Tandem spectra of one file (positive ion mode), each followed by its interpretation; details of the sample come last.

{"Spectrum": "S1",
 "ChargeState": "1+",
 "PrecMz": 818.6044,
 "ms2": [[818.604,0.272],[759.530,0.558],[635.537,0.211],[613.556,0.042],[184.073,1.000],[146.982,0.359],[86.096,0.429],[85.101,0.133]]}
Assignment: Precursor loses C3H9N to 759.530. C48H85NO7P+; most likely C48H84NO7P as [M+H]+. No structure assigned. Class: Glycerophospholipids. A better scan would help confirm this. (p = 0.83). Observed at 584 s.

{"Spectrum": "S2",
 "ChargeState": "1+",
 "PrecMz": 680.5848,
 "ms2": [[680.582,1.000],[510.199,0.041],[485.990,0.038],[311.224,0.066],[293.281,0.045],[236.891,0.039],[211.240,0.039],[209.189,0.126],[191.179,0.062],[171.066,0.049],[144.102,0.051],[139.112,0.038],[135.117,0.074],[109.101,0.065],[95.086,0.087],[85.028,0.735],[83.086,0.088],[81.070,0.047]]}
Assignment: Low-mass fragments fit 135.117 C10H15+, 109.101 C8H13+, 95.086 C7H11+, 85.028 C4H5O2+, 83.086 C6H11+. Tentative formulas, best first: C41H78NO6+ (79% of fragment height). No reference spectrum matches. Observed at 599 s.

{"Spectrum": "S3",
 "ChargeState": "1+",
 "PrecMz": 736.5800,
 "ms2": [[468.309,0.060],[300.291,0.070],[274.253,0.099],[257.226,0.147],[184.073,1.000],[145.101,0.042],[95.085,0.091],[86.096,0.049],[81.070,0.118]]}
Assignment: Low-mass fragments fit 95.085 C7H11+, 81.070 C6H9+. No confident formula. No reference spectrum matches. Observed at 612 s.

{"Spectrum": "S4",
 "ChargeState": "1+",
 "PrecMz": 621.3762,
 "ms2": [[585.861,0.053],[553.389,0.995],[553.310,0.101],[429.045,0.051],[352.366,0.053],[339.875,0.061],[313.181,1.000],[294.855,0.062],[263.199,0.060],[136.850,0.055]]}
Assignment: Tentative formulas, best first: C36H54NaO7+ (56% of fragment height). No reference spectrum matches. Observed at 626 s.

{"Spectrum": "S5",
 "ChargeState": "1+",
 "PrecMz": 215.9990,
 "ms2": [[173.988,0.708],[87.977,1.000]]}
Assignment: Reads as inorganic or metal-containing ion. (p = 0.65). Observed at 645 s.

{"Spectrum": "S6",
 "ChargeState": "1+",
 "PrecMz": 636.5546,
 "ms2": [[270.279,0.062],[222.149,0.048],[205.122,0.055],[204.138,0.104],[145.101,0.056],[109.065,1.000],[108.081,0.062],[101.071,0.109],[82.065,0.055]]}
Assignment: Tentative formulas, best first: C39H74NO5+ (93% of fragment height). Assuming C39H74NO5+: main product ions: 270.279 C17H36NO+, 204.138 C13H18NO+, 109.065 C7H9O+. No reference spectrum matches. Observed at 673 s.

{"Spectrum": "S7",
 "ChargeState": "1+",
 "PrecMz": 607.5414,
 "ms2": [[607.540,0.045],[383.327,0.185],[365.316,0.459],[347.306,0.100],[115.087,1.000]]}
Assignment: Fragments: 383.327 C22H43N2O3+, 365.316 C22H41N2O2+, 115.087 C5H11N2O+. C37H71N2O4+; most likely C37H72N2O5 as [M+H-H2O]+. No structure assigned. Class: Carboxylic acids and derivatives. (p = 0.92). Observed at 711 s.
Ranked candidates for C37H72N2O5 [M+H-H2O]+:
  Ornithine-containing lipid, CC(C)CCCCCCCCCCCC(=O)OC(CCCCCCCCCCCC(C)C)CC(=O)NC(CCCN)C(=O)O, p=0.13
  other, p=0.87

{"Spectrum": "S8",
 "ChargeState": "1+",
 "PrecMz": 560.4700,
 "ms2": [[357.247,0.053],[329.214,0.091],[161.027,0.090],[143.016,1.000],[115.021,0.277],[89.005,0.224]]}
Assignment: Tentatively dodecyl 3-(3-oxo-3-tetradecoxypropyl)sulfanylpropanoate, CCCCCCCCCCCCCCOC(=O)CCSCCC(=O)OCCCCCCCCCCCC or a related isomer (C32H62O4S, [M+NH4]+). (p = 0.68). Observed at 759 s.
Ranked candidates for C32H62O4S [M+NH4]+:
  dodecyl 3-(3-oxo-3-tetradecoxypropyl)sulfanylpropanoate, CCCCCCCCCCCCCCOC(=O)CCSCCC(=O)OCCCCCCCCCCCC, p=0.68
  other, p=0.32

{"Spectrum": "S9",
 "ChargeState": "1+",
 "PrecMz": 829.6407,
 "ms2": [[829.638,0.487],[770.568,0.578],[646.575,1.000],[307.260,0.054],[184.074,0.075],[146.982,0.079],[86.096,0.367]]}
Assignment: Precursor loses C3H9N to 770.568. The ion is C44H91N2NaO8P+. Class: Sphingolipids. (p = 0.97). Observed at 824 s.

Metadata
Organism: Tunicata
Acquired on: 6545 Q-TOF LC/MS
Study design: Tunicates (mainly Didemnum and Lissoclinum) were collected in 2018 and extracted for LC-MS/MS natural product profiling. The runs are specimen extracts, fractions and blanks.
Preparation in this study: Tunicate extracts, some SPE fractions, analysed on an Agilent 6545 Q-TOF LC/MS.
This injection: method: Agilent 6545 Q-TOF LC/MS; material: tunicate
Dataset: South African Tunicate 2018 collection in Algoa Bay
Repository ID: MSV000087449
